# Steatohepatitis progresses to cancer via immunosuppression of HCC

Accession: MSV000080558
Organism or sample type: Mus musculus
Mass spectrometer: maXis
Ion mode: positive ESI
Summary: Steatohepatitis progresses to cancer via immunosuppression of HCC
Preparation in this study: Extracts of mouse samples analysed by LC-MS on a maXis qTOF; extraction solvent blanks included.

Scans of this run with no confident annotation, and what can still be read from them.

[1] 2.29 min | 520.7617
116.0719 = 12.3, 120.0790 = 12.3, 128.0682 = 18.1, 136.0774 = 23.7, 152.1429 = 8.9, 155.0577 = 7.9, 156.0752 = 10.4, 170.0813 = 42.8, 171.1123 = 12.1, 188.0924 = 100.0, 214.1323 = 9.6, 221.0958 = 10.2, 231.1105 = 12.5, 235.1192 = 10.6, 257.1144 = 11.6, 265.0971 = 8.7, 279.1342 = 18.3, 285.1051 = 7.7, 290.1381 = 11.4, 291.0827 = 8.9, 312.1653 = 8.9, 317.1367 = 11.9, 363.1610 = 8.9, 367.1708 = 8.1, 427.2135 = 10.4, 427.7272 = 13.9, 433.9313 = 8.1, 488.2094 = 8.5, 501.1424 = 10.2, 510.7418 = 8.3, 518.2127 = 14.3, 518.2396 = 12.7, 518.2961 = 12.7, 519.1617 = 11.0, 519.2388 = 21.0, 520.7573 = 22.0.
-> Low-mass fragments fit 171.1123 C8H15N2O2+, 170.0813 C8H12NO3+, 152.1429 C10H18N+.

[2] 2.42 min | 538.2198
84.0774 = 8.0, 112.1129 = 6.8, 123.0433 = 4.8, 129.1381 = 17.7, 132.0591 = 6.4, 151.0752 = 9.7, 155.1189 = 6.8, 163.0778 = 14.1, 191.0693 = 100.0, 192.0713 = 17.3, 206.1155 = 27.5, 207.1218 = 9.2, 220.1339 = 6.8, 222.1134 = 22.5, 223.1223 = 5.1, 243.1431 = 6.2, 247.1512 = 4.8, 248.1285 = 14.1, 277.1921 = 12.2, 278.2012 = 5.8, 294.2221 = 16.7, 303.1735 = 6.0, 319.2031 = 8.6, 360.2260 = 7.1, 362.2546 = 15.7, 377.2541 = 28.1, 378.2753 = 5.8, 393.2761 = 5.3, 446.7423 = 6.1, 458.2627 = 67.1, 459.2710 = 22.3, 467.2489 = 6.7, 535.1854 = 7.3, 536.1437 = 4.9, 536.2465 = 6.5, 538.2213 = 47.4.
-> Losses from the precursor: SO3 to 458.2627. Low-mass fragments fit 129.1381 C7H17N2+.

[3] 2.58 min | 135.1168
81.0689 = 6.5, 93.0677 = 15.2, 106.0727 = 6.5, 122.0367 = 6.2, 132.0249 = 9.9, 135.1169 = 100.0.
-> Ion formula C10H15+; adduct and structure open.

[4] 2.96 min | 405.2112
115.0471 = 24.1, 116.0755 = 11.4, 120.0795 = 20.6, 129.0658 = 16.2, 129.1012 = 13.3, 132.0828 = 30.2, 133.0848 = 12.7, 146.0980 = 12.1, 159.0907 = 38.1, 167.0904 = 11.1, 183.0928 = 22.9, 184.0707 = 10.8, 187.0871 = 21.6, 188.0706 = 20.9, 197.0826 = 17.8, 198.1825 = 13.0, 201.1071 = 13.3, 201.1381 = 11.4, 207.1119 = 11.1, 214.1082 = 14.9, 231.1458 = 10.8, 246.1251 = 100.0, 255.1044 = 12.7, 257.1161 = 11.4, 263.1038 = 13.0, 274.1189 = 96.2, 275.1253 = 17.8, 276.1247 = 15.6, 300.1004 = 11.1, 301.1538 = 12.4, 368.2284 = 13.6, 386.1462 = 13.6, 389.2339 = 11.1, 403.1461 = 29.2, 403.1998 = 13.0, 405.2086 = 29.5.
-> Low-mass fragments fit 129.0658 C5H9N2O2+.

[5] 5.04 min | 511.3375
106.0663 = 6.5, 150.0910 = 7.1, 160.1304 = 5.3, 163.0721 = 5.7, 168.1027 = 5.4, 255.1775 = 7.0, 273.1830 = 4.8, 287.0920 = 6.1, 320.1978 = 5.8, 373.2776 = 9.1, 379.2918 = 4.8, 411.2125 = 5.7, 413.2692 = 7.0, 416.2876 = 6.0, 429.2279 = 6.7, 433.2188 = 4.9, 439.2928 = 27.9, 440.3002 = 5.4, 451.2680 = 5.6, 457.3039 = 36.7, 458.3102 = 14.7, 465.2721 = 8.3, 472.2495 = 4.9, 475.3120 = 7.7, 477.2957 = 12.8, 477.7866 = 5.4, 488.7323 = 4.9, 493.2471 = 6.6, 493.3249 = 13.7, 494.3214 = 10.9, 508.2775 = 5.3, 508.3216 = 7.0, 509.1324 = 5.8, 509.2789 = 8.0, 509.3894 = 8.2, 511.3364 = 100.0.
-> Ion formula probably C27H47N2O7+.

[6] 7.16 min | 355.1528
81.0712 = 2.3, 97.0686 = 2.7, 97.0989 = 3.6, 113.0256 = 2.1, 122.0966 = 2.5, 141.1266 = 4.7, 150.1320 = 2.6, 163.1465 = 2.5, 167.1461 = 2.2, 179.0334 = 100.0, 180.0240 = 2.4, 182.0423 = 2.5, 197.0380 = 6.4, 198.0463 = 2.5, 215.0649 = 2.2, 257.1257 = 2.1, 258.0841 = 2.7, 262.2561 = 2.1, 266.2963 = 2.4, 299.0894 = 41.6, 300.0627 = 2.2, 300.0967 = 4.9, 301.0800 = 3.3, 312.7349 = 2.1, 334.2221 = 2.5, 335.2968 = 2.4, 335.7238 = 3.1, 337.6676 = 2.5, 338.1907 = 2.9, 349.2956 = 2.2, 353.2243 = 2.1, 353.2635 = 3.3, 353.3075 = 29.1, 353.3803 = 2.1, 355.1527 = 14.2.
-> Ion formula probably C21H23O5+.
Fragment ions: 141.1266 = C9H17O+; 179.0334 = C9H7O4+; 355.1527 = C21H23O5+ precursor

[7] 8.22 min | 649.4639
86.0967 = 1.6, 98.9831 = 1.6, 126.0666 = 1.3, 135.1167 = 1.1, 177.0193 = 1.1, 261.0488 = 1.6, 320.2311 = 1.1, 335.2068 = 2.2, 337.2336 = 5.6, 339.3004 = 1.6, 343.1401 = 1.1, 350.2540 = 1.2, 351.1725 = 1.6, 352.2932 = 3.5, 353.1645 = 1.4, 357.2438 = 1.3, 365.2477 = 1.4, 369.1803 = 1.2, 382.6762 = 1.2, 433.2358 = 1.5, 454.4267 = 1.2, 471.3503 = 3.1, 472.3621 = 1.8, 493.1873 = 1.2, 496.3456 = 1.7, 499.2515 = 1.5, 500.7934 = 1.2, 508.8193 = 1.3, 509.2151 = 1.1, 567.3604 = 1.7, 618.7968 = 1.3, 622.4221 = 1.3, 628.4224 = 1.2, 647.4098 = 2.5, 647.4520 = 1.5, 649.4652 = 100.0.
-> Low-mass fragments fit 135.1167 C10H15+, 86.0967 C5H12N+.

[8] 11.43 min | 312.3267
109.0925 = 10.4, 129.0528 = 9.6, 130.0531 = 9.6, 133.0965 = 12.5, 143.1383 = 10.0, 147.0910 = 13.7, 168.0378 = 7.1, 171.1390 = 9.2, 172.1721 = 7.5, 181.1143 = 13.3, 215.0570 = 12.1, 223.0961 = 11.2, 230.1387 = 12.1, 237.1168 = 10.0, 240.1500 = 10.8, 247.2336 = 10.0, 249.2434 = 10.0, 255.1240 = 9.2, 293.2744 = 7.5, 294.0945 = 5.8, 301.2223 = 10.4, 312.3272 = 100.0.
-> Ion formula probably C20H42NO+. This scan alone may not settle the call.
